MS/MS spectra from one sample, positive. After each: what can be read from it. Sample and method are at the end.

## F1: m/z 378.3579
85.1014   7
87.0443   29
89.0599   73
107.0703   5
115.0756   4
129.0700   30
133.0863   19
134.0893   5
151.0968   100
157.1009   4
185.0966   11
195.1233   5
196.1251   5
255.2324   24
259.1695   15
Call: Ion C21H48NO4+, likely [M+NH4]+ of C21H44O4; structure open. Likely class: Organooxygen compounds. (p = 0.90). It comes off at 10.9 min.
Candidates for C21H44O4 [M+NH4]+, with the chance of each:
- 51% 2-[2-(2-pentadecoxyethoxy)ethoxy]ethanol, CCCCCCCCCCCCCCCOCCOCCOCCO
- 49% something else
Annotated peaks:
- 151.0968 = C6H15O4+
- 115.0756 = C6H11O2+
- 107.0703 = C4H11O3+
- 87.0443 = C4H7O2+
- 85.1014 = C6H13+

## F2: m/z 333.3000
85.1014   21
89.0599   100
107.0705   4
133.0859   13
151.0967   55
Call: [M+H]+ of C19H40O4; a weak lead is 2-[2-(2-tridecoxyethoxy)ethoxy]ethanol, CCCCCCCCCCCCCOCCOCCOCCO or something close to it. Likely class: Organooxygen compounds. (p = 0.61). It comes off at 10.9 min.
Candidates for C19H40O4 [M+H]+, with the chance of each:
- 61% 2-[2-(2-tridecoxyethoxy)ethoxy]ethanol, CCCCCCCCCCCCCOCCOCCOCCO
- 4% 2-[2-[2-(11-methyldodecoxy)ethoxy]ethoxy]ethanol, CC(C)CCCCCCCCCCOCCOCCOCCO
- 35% something else
Annotated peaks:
- 151.0967 = C6H15O4+
- 107.0705 = C4H11O3+
- 85.1014 = C6H13+

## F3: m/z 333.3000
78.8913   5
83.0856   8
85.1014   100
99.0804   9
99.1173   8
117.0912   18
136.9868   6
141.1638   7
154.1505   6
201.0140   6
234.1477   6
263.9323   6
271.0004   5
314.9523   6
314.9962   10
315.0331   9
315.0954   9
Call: Ion formula probably C19H41O4+. Possibly formed in the source. (p = 0.79). It comes off at 11.0 min.
Annotated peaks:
- 141.1638 = C10H21+
- 117.0912 = C6H13O2+
- 99.1173 = C7H15+
- 99.0804 = C6H11O+
- 85.1014 = C6H13+
- 83.0856 = C6H11+

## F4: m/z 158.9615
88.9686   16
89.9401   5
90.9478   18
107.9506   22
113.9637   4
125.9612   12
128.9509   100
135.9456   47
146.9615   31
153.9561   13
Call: Likely inorganic or metal-containing ion. (p = 0.80). It comes off at 13.3 min.

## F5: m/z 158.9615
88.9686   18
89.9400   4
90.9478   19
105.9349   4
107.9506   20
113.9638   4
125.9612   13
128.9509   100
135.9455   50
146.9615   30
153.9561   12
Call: Likely inorganic or metal-containing ion. (p = 0.80). It comes off at 13.4 min.

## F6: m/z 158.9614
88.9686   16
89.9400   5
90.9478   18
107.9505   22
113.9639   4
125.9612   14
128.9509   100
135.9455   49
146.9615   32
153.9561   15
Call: Likely inorganic or metal-containing ion. (p = 0.80). It comes off at 13.4 min.

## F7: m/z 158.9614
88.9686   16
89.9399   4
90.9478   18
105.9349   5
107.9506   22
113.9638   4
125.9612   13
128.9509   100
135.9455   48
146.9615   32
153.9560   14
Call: Likely inorganic or metal-containing ion. (p = 0.80). It comes off at 13.6 min.

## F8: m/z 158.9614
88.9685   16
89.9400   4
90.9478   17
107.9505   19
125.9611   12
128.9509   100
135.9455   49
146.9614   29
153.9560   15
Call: Likely inorganic or metal-containing ion. (p = 0.80). It comes off at 13.7 min.

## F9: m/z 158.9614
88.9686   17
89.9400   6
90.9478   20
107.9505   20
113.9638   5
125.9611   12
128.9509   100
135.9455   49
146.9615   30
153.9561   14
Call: Likely inorganic or metal-containing ion. (p = 0.80). It comes off at 13.8 min.

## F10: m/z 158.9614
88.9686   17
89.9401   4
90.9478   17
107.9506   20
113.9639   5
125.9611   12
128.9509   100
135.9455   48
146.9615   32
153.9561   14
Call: Likely inorganic or metal-containing ion. (p = 0.80). It comes off at 14.0 min.

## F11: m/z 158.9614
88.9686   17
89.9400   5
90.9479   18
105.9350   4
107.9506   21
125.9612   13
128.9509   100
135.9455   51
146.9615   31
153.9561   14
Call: Likely inorganic or metal-containing ion. (p = 0.80). It comes off at 14.1 min.

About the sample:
Source given for the study: Ocean Environmental Samples
Mass spectrometer: Q Exactive
Study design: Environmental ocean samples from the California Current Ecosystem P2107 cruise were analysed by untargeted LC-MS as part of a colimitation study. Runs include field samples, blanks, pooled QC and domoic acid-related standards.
Run details: method: Q Exactive
Project: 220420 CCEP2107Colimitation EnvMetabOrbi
